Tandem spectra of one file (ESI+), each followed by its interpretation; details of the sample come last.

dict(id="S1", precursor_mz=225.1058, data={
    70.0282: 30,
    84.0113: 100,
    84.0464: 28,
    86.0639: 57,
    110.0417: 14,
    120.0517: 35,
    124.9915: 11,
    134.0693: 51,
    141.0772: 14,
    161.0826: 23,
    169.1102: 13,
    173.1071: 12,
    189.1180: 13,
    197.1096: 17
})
Mass differences fit CO to 197.1096. Fragments with one fitting formula: 141.0772 C5H9N4O+, 70.0282 C3H4NO+. RT = 1.1 min

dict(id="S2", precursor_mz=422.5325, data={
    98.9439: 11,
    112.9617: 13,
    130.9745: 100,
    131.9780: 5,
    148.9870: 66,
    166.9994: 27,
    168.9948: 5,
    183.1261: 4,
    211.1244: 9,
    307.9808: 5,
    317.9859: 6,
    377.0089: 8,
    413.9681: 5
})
Reads as inorganic or metal-containing ion. RT = 0.1 min

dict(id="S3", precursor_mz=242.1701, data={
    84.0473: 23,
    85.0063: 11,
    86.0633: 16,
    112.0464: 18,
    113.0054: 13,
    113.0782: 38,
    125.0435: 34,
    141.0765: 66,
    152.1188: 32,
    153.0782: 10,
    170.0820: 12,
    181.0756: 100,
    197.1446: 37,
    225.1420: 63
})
Mass differences fit NH3 to 225.1420. Fragments with one fitting formula: 141.0765 C5H9N4O+. RT = 0.6 min

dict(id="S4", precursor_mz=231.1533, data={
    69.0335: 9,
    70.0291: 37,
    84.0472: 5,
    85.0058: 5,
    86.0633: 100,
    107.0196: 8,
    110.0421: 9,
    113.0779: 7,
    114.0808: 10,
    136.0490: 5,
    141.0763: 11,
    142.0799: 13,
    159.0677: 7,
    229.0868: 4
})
Fragments with one fitting formula: 70.0291 C3H4NO+, 69.0335 C4H5O+. RT = 0.7 min

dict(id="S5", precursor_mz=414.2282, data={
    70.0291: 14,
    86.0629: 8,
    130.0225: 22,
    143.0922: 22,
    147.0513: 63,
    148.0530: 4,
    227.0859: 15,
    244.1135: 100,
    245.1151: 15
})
Likely magnesium adduct ion: MgC18H36N3O4S+. RT = 1.1 min

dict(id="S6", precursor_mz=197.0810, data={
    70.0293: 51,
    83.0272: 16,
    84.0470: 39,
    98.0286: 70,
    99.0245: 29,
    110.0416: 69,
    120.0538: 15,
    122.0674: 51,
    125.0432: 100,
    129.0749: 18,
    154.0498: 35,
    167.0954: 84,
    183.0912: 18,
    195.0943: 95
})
Best ion formula, uncertain: C10H13O4+. Much of the strong signal is not assigned to this ion. RT = 0.2 min

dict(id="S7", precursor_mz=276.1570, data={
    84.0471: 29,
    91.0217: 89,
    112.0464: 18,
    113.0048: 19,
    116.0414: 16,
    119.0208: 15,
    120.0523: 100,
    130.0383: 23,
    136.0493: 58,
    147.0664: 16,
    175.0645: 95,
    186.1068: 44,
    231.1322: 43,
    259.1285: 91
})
Fragments with one fitting formula: 147.0664 C7H7N4+. RT = 0.7 min

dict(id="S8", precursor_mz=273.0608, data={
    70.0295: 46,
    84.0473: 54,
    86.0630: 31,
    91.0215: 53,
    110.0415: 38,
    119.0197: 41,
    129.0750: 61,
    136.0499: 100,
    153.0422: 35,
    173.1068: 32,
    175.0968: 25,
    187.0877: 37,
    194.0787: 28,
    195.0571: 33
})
Unassigned. RT = 0.3 min

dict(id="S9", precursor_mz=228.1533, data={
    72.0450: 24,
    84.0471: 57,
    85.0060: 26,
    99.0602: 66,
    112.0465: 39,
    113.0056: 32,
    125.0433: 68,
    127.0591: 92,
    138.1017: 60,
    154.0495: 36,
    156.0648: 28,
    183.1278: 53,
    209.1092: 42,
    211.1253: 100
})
Mass differences fit NH3 to 211.1253. RT = 0.4 min

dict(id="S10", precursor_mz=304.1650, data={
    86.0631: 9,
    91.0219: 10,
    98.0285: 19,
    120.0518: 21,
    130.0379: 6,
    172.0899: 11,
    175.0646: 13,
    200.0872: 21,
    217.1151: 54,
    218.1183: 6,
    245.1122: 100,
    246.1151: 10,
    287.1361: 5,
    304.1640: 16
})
Likely magnesium adduct ion: MgC14H29O3Cl+. RT = 1.0 min

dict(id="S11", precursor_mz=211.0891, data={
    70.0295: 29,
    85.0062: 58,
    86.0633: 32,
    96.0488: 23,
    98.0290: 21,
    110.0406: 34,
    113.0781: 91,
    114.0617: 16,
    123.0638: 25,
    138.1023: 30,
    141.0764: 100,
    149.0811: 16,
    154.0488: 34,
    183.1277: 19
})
Fragments with one fitting formula: 149.0811 C6H13O4+, 138.1023 C7H12N3+. RT = 0.7 min

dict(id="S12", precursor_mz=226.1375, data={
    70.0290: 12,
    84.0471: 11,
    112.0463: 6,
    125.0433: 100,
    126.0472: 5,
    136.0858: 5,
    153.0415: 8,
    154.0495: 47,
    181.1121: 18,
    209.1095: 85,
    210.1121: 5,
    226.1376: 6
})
Mass differences fit NH3 to 209.1095. RT = 0.3 min

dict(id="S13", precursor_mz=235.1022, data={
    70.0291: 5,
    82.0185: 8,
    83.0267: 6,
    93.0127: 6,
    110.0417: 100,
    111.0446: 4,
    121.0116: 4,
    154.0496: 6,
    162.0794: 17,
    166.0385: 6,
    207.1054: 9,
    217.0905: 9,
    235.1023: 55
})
Fragments with one fitting formula: 70.0291 C3H4NO+. RT = 0.3 min

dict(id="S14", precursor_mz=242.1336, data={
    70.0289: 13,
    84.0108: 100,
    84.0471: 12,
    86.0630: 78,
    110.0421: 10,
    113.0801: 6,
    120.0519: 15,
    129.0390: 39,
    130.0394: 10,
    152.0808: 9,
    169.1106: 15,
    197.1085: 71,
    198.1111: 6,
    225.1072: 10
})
Fragments with one fitting formula: 70.0289 C3H4NO+. RT = 1.0 min

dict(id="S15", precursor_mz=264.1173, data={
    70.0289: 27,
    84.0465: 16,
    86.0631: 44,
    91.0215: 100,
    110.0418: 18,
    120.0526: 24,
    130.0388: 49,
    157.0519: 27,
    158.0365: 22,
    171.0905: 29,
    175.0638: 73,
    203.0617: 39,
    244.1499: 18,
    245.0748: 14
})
Fragments with one fitting formula: 70.0289 C3H4NO+. RT = 1.1 min

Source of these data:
Species named by the depositors: Skin microbe isolates
MS platform: impact HD
Preparation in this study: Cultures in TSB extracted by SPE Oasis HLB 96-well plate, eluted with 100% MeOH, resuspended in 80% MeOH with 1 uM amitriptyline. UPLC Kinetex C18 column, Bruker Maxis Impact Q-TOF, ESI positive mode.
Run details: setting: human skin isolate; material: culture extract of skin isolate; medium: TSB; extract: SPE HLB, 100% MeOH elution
Study: Human Skin Microbiome Isolates
